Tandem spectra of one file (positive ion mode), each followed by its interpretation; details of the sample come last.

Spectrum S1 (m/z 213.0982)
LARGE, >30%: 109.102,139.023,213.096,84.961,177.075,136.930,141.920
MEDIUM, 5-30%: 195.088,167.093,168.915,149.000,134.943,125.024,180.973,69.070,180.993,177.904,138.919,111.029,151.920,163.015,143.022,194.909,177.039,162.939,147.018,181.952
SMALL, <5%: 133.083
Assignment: Best ion formula, uncertain: C7H17O7+. A better scan would help confirm this. Much of the strong signal is not assigned to this ion. It comes off at 9.5 min.

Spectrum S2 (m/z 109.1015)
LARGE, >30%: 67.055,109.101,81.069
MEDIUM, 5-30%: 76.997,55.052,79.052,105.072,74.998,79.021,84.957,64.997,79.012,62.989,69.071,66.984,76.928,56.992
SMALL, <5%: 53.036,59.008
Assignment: Ion C8H13+, likely [M+H-H2O]+ of C8H14O; structure open. A better scan would help confirm this. Estimated probability 0.76. It comes off at 9.5 min.
Annotated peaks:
- 67.055 = C5H7+ loss of C3H6
- 69.071 = C5H9+ loss of C3H4
- 81.069 = C6H9+ loss of C2H4
- 109.101 = C8H13+ (precursor)

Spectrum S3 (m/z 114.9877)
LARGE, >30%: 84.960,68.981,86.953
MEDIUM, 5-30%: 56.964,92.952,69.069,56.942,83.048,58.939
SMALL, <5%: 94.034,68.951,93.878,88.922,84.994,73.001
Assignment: Reads as inorganic or metal-containing ion. Estimated probability 0.80. It comes off at 9.4 min.

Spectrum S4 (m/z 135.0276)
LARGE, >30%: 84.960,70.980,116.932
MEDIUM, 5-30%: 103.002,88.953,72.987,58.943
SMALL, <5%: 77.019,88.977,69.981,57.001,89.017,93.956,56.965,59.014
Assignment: Reads as inorganic or metal-containing ion. Estimated probability 0.80. It comes off at 9.8 min.

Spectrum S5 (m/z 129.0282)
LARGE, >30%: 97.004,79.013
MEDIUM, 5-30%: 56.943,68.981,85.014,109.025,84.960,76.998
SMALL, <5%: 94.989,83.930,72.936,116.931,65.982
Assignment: Reads as inorganic or metal-containing ion. A better scan would help confirm this. Estimated probability 0.70. It comes off at 9.6 min.

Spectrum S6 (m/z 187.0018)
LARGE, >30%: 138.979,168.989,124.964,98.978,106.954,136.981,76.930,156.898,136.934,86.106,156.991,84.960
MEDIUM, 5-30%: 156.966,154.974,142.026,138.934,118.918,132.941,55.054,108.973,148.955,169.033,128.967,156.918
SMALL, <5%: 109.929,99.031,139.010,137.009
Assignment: Mass differences fit CH2O to 156.991. It comes off at 9.4 min.

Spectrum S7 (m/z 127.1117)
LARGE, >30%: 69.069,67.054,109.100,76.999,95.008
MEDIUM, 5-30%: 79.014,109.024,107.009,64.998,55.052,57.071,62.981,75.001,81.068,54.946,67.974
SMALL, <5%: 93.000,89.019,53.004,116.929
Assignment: Composition C8H15O+; not identified further. Another ion of the same compound would help confirm this. It comes off at 9.5 min.

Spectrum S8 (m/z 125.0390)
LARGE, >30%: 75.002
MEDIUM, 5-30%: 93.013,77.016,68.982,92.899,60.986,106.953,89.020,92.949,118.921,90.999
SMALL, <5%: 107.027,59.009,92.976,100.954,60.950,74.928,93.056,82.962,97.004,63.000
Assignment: Probably not a sample metabolite as such: aluminium adduct ion, AlC2H10O4+. Estimated probability 0.68. It comes off at 9.4 min.

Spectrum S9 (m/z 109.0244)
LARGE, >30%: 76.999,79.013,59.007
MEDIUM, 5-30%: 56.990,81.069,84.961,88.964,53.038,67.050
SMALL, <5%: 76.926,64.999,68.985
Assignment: Mass differences fit CH2O to 79.013, CH4O to 76.999. It comes off at 9.6 min.

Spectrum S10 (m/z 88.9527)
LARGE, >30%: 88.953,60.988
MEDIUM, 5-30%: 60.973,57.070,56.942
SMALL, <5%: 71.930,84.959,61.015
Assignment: Reads as inorganic or metal-containing ion. Estimated probability 0.80. It comes off at 9.4 min.

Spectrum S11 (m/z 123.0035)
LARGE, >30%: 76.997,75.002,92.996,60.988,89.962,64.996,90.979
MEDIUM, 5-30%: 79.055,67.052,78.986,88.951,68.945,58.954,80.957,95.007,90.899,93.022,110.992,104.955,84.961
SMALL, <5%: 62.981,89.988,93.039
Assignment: Mass differences fit C3H6 to 80.957, CH2O2 to 76.997. It comes off at 9.5 min.

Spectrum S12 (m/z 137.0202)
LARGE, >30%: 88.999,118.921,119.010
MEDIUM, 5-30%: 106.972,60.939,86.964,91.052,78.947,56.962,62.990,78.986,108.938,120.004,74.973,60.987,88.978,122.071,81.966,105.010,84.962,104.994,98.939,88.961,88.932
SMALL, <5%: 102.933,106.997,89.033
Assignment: Reads as inorganic or metal-containing ion. Estimated probability 0.80. It comes off at 9.7 min.

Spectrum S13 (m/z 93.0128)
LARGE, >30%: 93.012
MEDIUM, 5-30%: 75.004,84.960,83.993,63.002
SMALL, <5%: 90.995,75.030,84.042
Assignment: Best ion formula, uncertain: CH5N2OS+. A better scan would help confirm this. It comes off at 9.7 min.

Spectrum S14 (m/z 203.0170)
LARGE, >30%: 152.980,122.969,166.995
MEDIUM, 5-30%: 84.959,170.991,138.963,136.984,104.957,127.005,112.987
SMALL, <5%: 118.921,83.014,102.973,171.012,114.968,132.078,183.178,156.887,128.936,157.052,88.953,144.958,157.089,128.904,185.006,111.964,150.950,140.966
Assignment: Reads as inorganic or metal-containing ion. Estimated probability 0.80. It comes off at 9.4 min.

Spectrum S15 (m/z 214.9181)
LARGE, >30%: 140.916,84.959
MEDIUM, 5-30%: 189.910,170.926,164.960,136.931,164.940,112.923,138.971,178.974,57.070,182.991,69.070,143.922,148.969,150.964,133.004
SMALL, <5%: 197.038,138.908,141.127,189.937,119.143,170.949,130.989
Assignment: Reads as inorganic or metal-containing ion. Estimated probability 0.80. It comes off at 9.4 min.

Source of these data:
MS platform: 6545 Q-TOF LC/MS
Study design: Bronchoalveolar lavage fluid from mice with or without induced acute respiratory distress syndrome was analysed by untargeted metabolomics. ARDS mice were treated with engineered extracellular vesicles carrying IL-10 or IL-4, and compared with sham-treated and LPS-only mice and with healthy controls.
Run type: blank
Dataset: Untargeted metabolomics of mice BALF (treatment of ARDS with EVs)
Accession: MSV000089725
